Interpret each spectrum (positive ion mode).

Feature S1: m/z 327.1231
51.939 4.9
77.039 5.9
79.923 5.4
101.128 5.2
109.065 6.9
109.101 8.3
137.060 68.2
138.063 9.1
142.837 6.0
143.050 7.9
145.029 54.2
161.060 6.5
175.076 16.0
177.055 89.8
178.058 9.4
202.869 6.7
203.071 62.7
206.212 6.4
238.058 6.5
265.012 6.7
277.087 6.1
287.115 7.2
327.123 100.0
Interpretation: [M+H]+ of C19H18O5; best candidate, uncertain: 1,5-Bis(4-hydroxy-3-methoxyphenyl)-1,4-pentadien-3-one, COc1cc(C=CC(=O)C=Cc2ccc(O)c(OC)c2)ccc1O. Eluted at 4.0 min.
Peak assignments: m/z 327.123 C19H19O5+ (precursor); m/z 277.087 C18H13O3+; m/z 203.071 C12H11O3+; m/z 177.055 C10H9O3+; m/z 175.076 C11H11O2+; m/z 161.060 C10H9O2+; m/z 145.029 C9H5O2+; m/z 143.050 C10H7O+; m/z 137.060 C8H9O2+; m/z 109.101 C8H13+; m/z 109.065 C7H9O+; m/z 77.039 C6H5+
Chance of each structure for C19H18O5 [M+H]+: 1,5-Bis(4-hydroxy-3-methoxyphenyl)-1,4-pentadien-3-one, COc1cc(C=CC(=O)C=Cc2ccc(O)c(OC)c2)ccc1O 0.59; 1,5-bis(2-hydroxy-5-methoxyphenyl)penta-1,4-dien-3-one, COc1ccc(O)c(C=CC(=O)C=Cc2cc(OC)ccc2O)c1 0.09; none of these 0.32

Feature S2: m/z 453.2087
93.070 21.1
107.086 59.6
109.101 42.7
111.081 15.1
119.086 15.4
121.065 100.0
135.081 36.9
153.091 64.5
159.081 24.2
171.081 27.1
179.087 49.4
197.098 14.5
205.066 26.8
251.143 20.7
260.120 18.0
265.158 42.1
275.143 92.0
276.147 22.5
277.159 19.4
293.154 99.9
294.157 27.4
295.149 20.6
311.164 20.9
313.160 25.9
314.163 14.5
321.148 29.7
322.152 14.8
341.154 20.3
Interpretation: Tentatively CCC(=O)OC1(C(=O)O)C(C)CC2C3CC(F)C4=CC(=O)C=CC4(C)C3(F)C(O)CC21C or a related isomer (C24H30F2O6, [M+H]+). Eluted at 4.3 min.
Peak assignments: m/z 341.154 C21H22FO3+; m/z 321.148 C21H21O3+; m/z 311.164 C20H23O3+; m/z 265.158 C19H21O+; m/z 251.143 C18H19O+; m/z 205.066 C12H10FO2+; m/z 197.098 C11H14FO2+; m/z 179.087 C11H12FO+; m/z 171.081 C12H11O+; m/z 159.081 C11H11O+; m/z 153.091 C9H13O2+; m/z 135.081 C9H11O+; m/z 121.065 C8H9O+; m/z 119.086 C9H11+; m/z 111.081 C7H11O+; m/z 109.101 C8H13+; m/z 107.086 C8H11+; m/z 93.070 C7H9+
Chance of each structure for C24H30F2O6 [M+H]+: CCC(=O)OC1(C(=O)O)C(C)CC2C3CC(F)C4=CC(=O)C=CC4(C)C3(F)C(O)CC21C 0.34; COC1(C)OC(=O)C2(O1)C(C)CC1C3CC(F)C4=CC(=O)C=CC4(C)C3(F)C(O)CC12C 0.07; COC(=O)C1(OC(C)=O)C(C)CC2C3CC(F)C4=CC(=O)C=CC4(C)C3(F)C(O)CC21C 0.04; CC(O)C(=O)OC1CC2(C)C(CC(C)C2C(=O)O)C2CC(F)C3=CC(=O)C=CC3(C)C12F 0.03; CCC(=O)OC1CC2(C)C(CC(C)C2(O)C(=O)O)C2CC(F)C3=CC(=O)C=CC3(C)C12F 0.03; none of these 0.49

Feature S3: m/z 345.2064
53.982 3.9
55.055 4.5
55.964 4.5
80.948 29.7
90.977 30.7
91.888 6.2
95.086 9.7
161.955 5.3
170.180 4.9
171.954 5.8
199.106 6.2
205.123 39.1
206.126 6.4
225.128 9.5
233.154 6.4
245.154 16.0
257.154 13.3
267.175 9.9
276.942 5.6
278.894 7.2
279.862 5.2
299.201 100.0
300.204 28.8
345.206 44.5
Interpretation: Ion C21H29O4+, likely [M+H]+ of C21H28O4; structure open. Eluted at 5.3 min.
Peak assignments: m/z 345.206 C21H29O4+ (precursor); m/z 299.201 C20H27O2+; m/z 267.175 C19H23O+; m/z 257.154 C17H21O2+; m/z 245.154 C16H21O2+; m/z 233.154 C15H21O2+; m/z 225.128 C16H17O+; m/z 205.123 C13H17O2+; m/z 95.086 C7H11+; m/z 55.055 C4H7+
Chance of each structure for C21H28O4 [M+H]+: Triptobenzene H, COc1c(C(C)C)cc(O)c2c1CCC1C(C)=C(C(=O)O)CCC21C 0.08; COc1c(C(C)C)cc2c(c1O)CC13CCCC(C)(C(=O)O1)C3CC2 0.03; COc1c(C(C)C)cc2c(c1O)C13CCC(OC1=O)C(C)(C)C3CC2 0.03; none of these 0.86

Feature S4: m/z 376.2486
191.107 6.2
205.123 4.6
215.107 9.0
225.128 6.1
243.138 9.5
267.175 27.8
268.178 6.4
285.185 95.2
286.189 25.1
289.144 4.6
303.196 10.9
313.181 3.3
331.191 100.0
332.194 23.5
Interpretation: Ion C22H34NO4+, likely [M+NH4]+ of C22H30O4; structure open. Eluted at 5.1 min.
Peak assignments: m/z 331.191 C20H27O4+; m/z 303.196 C19H27O3+; m/z 289.144 C17H21O4+; m/z 285.185 C19H25O2+; m/z 267.175 C19H23O+; m/z 243.138 C16H19O2+; m/z 215.107 C14H15O2+; m/z 205.123 C13H17O2+; m/z 191.107 C12H15O2+

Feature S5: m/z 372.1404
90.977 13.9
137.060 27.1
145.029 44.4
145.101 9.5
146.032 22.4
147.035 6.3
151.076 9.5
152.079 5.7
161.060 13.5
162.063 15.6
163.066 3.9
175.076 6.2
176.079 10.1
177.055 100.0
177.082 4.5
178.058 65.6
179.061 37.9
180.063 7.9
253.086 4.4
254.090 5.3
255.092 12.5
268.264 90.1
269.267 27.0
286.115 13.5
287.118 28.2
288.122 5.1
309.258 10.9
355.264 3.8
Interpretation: Small ions: 145.101 C11H13+, 137.060 C8H9O2+. No confident formula. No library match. Eluted at 4.7 min.

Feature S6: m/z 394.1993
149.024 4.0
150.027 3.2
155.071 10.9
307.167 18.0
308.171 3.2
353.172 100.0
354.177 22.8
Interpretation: Best ion formula, uncertain: C22H29NNaO4+. Another ion of the same compound would help confirm this. Eluted at 5.1 min.
Peak assignments: m/z 353.172 C20H26NaO4+; m/z 307.167 C19H24NaO2+; m/z 155.071 C8H11O3+; m/z 149.024 C8H5O3+

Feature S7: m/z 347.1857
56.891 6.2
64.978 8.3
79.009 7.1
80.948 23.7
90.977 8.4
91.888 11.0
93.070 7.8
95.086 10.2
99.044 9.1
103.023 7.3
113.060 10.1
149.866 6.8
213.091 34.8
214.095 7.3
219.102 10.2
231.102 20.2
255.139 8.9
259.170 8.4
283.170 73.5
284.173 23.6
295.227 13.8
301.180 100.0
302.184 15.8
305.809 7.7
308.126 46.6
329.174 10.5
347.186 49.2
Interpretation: Ion C20H27O5+, likely [M+H]+ of C20H26O5; structure open. Eluted at 4.6 min.
Peak assignments: m/z 347.186 C20H27O5+ (precursor); m/z 301.180 C19H25O3+; m/z 283.170 C19H23O2+; m/z 259.170 C17H23O2+; m/z 255.139 C17H19O2+; m/z 231.102 C14H15O3+; m/z 219.102 C13H15O3+; m/z 213.091 C14H13O2+; m/z 113.060 C6H9O2+; m/z 99.044 C5H7O2+; m/z 95.086 C7H11+; m/z 93.070 C7H9+

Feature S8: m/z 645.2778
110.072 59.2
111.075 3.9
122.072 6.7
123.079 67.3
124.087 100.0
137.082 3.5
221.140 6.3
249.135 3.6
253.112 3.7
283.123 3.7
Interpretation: Small ions: 124.087 C6H10N3+, 122.072 C6H8N3+, 110.072 C5H8N3+. No confident formula. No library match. Eluted at 4.1 min.

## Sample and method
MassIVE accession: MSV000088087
